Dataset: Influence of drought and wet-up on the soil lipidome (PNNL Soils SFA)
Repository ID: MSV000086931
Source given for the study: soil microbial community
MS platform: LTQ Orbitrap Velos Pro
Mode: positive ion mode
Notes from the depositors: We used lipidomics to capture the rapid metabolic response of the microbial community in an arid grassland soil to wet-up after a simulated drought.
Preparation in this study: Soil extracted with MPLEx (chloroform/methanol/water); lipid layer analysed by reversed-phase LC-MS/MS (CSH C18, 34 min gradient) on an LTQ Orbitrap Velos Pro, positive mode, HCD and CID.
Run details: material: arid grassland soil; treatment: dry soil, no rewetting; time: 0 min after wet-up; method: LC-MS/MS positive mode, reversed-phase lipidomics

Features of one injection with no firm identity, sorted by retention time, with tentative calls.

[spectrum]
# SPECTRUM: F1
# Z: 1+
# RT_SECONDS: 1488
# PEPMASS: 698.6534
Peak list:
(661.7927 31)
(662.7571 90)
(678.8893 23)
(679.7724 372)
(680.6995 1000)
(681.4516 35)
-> Tentative composition C43H86NO5+. The selected precursor is its M+2 isotope peak.

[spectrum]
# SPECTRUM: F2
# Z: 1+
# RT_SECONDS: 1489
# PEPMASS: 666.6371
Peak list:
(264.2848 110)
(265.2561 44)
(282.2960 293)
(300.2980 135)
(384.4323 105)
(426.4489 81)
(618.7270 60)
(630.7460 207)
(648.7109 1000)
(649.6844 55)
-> Tentative composition C42H84NO4+. A better scan would help confirm this. Some main peaks are unassigned, so the spectrum may be mixed.

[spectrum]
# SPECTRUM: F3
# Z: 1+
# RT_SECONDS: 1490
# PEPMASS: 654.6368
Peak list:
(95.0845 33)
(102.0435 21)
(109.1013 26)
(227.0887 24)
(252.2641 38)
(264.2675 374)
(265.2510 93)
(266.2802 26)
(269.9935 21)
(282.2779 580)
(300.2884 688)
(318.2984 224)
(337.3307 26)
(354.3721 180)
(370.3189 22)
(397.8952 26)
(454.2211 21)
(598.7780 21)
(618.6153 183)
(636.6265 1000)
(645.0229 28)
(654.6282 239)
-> Likely the lipid Cer 41:0;O3 (C41H83NO4, [M+H]+).
Peak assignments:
  m/z 636.6265 C41H82NO3+ (loss of H2O)
  m/z 618.6153 C41H80NO2+ (loss of 2 H2O)
  m/z 354.3721 C23H48NO+
  m/z 318.2984 C18H40NO3+
  m/z 300.2884 C18H38NO2+
  m/z 282.2779 C18H36NO+
  m/z 265.2510 C18H33O+
  m/z 264.2675 C18H34N+

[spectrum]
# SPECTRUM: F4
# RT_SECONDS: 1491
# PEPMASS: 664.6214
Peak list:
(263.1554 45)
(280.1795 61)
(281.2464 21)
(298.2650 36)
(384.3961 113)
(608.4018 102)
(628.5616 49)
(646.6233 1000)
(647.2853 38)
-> Composition C42H82NO4+; not identified further. A better scan would help confirm this. Some main peaks are unassigned, so the spectrum may be mixed.

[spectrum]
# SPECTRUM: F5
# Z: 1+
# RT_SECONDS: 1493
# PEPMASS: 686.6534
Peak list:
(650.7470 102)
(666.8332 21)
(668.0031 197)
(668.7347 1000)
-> Tentative composition C42H86NO5+. The selected precursor is its M+2 isotope peak.

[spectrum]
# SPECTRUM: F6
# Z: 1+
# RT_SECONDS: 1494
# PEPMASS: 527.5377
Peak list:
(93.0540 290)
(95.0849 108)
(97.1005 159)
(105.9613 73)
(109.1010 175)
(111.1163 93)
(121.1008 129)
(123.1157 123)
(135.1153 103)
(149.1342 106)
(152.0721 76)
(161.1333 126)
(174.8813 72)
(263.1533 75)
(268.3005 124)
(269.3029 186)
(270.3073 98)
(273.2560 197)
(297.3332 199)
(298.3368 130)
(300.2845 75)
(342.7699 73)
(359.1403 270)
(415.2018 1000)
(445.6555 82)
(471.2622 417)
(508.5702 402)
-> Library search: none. No confident formula. Low-mass fragments fit 123.1157 C9H15+, 121.1008 C9H13+, 111.1163 C8H15+, 109.1010 C8H13+, 97.1005 C7H13+, 95.0849 C7H11+, 93.0540 C3H9O3+.

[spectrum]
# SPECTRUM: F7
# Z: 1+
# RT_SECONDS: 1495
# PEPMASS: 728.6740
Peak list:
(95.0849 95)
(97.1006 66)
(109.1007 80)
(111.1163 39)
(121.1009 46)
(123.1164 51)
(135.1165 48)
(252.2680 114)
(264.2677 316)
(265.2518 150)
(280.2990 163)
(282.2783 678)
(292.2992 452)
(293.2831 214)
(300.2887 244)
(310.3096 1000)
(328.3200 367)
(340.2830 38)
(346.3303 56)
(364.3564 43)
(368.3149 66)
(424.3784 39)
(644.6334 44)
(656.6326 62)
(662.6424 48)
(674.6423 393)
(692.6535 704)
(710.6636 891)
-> A weak lead: Cer 44:0;O5, C44H89NO6, [M+H]+.
Peak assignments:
  m/z 710.6636 C44H88NO5+ (loss of H2O)
  m/z 692.6535 C44H86NO4+ (loss of 2 H2O)
  m/z 674.6423 C44H84NO3+ (loss of 3 H2O)
  m/z 662.6424 C43H84NO3+ (loss of CH6O3)
  m/z 656.6326 C44H82NO2+ (loss of H8O4)
  m/z 644.6334 C43H82NO2+ (loss of CH8O4)
  m/z 368.3149 C22H42NO3+
  m/z 364.3564 C24H46NO+
  m/z 346.3303 C20H44NO3+
  m/z 328.3200 C20H42NO2+
  m/z 310.3096 C20H40NO+
  m/z 300.2887 C18H38NO2+
  m/z 293.2831 C20H37O+
  m/z 292.2992 C20H38N+
  m/z 282.2783 C18H36NO+
  m/z 280.2990 C19H38N+
  m/z 265.2518 C18H33O+
  m/z 264.2677 C18H34N+
  m/z 252.2680 C17H34N+
  m/z 135.1165 C10H15+
  m/z 123.1164 C9H15+
  m/z 121.1009 C9H13+
  m/z 109.1007 C8H13+
  m/z 97.1006 C7H13+
  m/z 95.0849 C7H11+

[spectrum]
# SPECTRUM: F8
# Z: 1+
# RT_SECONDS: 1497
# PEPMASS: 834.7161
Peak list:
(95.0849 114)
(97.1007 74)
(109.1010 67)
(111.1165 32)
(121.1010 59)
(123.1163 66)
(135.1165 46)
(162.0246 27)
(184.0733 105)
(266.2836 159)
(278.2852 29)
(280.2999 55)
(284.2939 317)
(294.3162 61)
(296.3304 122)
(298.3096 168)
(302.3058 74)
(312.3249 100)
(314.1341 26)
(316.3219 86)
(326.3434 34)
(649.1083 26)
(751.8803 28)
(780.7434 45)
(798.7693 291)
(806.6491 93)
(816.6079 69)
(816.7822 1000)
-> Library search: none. No confident formula. Low-mass fragments fit 123.1163 C9H15+, 121.1010 C9H13+, 109.1010 C8H13+, 97.1007 C7H13+, 95.0849 C7H11+.

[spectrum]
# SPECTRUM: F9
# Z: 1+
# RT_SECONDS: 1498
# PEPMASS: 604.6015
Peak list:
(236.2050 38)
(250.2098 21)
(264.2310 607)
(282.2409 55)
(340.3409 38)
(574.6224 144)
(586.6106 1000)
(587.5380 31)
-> Reads as inorganic or metal-containing ion.

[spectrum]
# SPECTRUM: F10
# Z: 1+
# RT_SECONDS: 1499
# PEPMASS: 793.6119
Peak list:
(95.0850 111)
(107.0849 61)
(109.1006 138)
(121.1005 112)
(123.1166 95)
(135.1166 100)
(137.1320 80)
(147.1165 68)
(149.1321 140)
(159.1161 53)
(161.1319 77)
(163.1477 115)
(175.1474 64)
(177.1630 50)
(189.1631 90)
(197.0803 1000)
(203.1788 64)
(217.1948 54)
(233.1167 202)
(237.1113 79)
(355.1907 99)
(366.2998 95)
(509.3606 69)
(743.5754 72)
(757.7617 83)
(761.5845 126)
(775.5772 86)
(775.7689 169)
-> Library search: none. No confident formula. Neutral losses: CH4O to 761.5845. Low-mass fragments fit 163.1477 C12H19+, 161.1319 C12H17+, 159.1161 C12H15+, 149.1321 C11H17+, 147.1165 C11H15+, 137.1320 C10H17+, 135.1166 C10H15+, 123.1166 C9H15+, 121.1005 C9H13+, 109.1006 C8H13+, 107.0849 C8H11+, 95.0850 C7H11+.

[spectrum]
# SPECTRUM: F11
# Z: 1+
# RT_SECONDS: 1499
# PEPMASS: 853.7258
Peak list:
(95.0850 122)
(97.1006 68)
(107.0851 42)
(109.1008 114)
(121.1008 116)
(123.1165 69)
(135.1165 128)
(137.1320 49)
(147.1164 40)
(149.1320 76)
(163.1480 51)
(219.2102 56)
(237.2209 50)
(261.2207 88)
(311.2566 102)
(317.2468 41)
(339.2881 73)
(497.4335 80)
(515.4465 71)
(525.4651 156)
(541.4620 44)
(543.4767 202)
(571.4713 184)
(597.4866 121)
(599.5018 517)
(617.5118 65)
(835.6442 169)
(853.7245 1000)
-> C55H97O6+; most likely C55H96O6 as [M+H]+. No structure assigned.
Peak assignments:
  m/z 853.7245 C55H97O6+ (precursor)
  m/z 617.5118 C39H69O5+
  m/z 599.5018 C39H67O4+
  m/z 597.4866 C39H65O4+
  m/z 571.4713 C37H63O4+
  m/z 543.4767 C36H63O3+
  m/z 541.4620 C36H61O3+
  m/z 525.4651 C36H61O2+
  m/z 515.4465 C34H59O3+
  m/z 497.4335 C34H57O2+
  m/z 339.2881 C21H39O3+
  m/z 317.2468 C21H33O2+
  m/z 311.2566 C19H35O3+
  m/z 261.2207 C18H29O+
  m/z 237.2209 C16H29O+
  m/z 219.2102 C16H27+
  m/z 163.1480 C12H19+
  m/z 149.1320 C11H17+
  m/z 147.1164 C11H15+
  m/z 137.1320 C10H17+
  m/z 135.1165 C10H15+
  m/z 123.1165 C9H15+
  m/z 121.1008 C9H13+
  m/z 109.1008 C8H13+
  m/z 107.0851 C8H11+
  m/z 97.1006 C7H13+
  m/z 95.0850 C7H11+

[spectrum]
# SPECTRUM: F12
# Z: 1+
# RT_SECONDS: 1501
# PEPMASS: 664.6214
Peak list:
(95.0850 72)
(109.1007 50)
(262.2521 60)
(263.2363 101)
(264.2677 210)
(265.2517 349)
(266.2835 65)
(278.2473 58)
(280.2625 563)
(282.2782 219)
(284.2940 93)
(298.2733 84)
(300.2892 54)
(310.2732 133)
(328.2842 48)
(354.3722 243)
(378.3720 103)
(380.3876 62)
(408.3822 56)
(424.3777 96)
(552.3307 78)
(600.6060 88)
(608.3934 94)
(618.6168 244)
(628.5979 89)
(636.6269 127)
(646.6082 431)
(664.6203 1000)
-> Likely the lipid Cer 42:2;O3 (C42H81NO4, [M+H]+).
Peak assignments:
  m/z 664.6203 C42H82NO4+ (precursor)
  m/z 646.6082 C42H80NO3+ (loss of H2O)
  m/z 636.6269 C41H82NO3+ (loss of CO)
  m/z 628.5979 C42H78NO2+ (loss of 2 H2O)
  m/z 618.6168 C41H80NO2+ (loss of CH2O2)
  m/z 600.6060 C41H78NO+ (loss of CH2O2 + H2O)
  m/z 424.3777 C26H50NO3+
  m/z 408.3822 C26H50NO2+
  m/z 380.3876 C25H50NO+
  m/z 378.3720 C25H48NO+
  m/z 354.3722 C23H48NO+
  m/z 328.2842 C19H38NO3+
  m/z 310.2732 C19H36NO2+
  m/z 300.2892 C18H38NO2+
  m/z 298.2733 C18H36NO2+
  m/z 284.2940 C18H38NO+
  m/z 282.2782 C18H36NO+
  m/z 280.2625 C18H34NO+
  m/z 278.2473 C18H32NO+
  m/z 266.2835 C18H36N+
  m/z 265.2517 C18H33O+
  m/z 264.2677 C18H34N+
  m/z 263.2363 C18H31O+
  m/z 262.2521 C18H32N+
  m/z 109.1007 C8H13+
  m/z 95.0850 C7H11+

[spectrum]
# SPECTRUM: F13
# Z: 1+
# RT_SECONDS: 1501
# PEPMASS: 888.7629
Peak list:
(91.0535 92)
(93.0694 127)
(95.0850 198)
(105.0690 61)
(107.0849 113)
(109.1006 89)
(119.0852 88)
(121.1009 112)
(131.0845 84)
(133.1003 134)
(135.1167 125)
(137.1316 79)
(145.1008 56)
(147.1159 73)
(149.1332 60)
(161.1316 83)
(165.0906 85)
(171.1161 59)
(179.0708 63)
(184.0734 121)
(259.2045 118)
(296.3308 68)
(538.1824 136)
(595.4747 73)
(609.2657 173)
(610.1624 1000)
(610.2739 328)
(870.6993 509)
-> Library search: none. No confident formula. Low-mass fragments fit 171.1161 C13H15+, 161.1316 C12H17+, 147.1159 C11H15+, 145.1008 C11H13+, 137.1316 C10H17+, 135.1167 C10H15+, 133.1003 C10H13+, 131.0845 C10H11+, 121.1009 C9H13+, 119.0852 C9H11+, 109.1006 C8H13+, 107.0849 C8H11+, 105.0690 C8H9+, 95.0850 C7H11+, 93.0694 C7H9+, 91.0535 C7H7+.

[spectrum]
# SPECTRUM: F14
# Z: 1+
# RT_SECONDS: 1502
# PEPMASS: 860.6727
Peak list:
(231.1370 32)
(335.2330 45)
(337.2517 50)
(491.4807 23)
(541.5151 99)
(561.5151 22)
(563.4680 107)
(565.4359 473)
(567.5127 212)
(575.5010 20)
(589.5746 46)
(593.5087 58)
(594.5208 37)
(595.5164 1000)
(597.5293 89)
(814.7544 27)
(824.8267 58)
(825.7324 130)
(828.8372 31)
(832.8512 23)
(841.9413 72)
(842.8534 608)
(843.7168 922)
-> Tentative composition C55H90NO6+.

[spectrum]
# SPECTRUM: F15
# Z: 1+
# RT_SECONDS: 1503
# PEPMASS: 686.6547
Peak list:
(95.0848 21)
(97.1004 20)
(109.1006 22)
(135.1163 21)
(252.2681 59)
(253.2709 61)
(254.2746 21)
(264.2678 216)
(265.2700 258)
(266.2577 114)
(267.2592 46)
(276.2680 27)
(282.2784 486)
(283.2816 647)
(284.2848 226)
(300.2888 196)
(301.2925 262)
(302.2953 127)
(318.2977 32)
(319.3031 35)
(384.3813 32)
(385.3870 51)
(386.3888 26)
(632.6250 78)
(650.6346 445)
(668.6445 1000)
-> Tentative composition C42H86NO5+. The selected precursor is its M+2 isotope peak.
